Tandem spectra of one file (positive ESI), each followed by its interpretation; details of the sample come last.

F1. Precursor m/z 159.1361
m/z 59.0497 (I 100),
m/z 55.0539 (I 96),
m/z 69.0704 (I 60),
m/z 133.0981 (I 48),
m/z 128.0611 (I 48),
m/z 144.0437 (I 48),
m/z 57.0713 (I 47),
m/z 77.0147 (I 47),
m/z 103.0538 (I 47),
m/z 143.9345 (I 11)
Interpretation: Best ion formula, uncertain: C9H19O2+. A better scan would help confirm this. Eluted at 1719 s.

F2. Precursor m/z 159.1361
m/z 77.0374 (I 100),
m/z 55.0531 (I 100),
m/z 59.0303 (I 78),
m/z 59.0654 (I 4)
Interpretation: Best ion formula, uncertain: C9H19O2+. Eluted at 1710 s.

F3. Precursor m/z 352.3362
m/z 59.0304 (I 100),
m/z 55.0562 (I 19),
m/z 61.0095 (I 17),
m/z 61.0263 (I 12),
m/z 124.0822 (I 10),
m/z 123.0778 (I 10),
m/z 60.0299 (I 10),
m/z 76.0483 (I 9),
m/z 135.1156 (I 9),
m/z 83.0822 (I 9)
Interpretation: Small ions: 135.1156 C10H15+. Eluted at 1712 s.

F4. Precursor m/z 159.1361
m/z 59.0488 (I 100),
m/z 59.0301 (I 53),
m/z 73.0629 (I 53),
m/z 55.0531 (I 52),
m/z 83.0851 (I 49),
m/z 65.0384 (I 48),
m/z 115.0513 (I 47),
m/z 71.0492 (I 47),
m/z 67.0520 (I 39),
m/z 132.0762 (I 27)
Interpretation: Ion C9H19O2+, likely [M+H]+ of C9H18O2; structure open. Estimated probability 0.79. Eluted at 1710 s.
Ranked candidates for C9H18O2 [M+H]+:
Perlargonic acid, CCCCCCCCC(=O)O: 11%
4-Methyl-2-pentyl-1,3-dioxolane, CCCCCC1OCC(C)O1: 3%
other: 86%
Annotated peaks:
55.0531 = C4H7+
59.0488 = C3H7O+
65.0384 = C5H5+ (C4H14O2 lost)
71.0492 = C4H7O+ (C5H12O lost)
83.0851 = C6H11+ (C3H8O2 lost)

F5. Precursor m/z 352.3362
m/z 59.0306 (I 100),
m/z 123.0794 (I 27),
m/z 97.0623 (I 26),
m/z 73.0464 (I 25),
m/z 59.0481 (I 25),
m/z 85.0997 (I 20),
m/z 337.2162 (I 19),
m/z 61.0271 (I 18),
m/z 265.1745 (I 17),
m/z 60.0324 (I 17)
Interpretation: Small ions: 85.0997 C6H13+, 61.0271 C2H5O2+, 59.0481 C3H7O+. Eluted at 1712 s.

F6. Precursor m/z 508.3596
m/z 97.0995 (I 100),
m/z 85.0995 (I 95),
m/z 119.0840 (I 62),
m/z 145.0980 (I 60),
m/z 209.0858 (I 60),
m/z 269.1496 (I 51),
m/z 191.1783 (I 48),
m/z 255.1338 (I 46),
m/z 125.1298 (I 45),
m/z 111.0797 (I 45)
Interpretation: Best ion formula, uncertain: C29H50NO6+. Eluted at 1716 s.

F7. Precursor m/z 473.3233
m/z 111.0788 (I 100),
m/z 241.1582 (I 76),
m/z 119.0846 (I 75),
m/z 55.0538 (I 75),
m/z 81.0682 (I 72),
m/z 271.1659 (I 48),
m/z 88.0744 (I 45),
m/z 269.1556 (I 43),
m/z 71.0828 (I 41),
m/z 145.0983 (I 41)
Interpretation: Best ion formula, uncertain: C29H45O5+. Eluted at 1717 s.

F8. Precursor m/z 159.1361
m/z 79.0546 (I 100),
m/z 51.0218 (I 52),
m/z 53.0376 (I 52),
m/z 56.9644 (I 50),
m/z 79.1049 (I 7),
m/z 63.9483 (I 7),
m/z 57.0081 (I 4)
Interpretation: Best ion formula, uncertain: C9H19O2+. A better scan would help confirm this. Estimated probability 0.74. Eluted at 1714 s.
Ranked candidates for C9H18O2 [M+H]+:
9-hydroxynonan-2-one, CC(=O)CCCCCCCO: 7%
2-cyclohexylpropane-1,3-diol, OCC(CO)C1CCCCC1: 3%
other: 90%
Annotated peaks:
51.0218 = C4H3+
53.0376 = C4H5+
79.0546 = C6H7+ (C3H12O2 lost)

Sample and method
Organism: Brachypodium distachyon
Instrument: 6520 Quadrupole Time-of-Flight LC/MS
Preparation in this study: Nutrient solution centrifuged, 1.6 mL dried and redissolved in 100 uL water; 20 uL injected on C18 (Hypersil Gold AQ) column, water/acetonitrile formic acid gradient, Agilent 6520 qTOF, positive mode, m/z 100-1500.
Material: plant growth solution
Strain: Bd21 and SBW25
Study: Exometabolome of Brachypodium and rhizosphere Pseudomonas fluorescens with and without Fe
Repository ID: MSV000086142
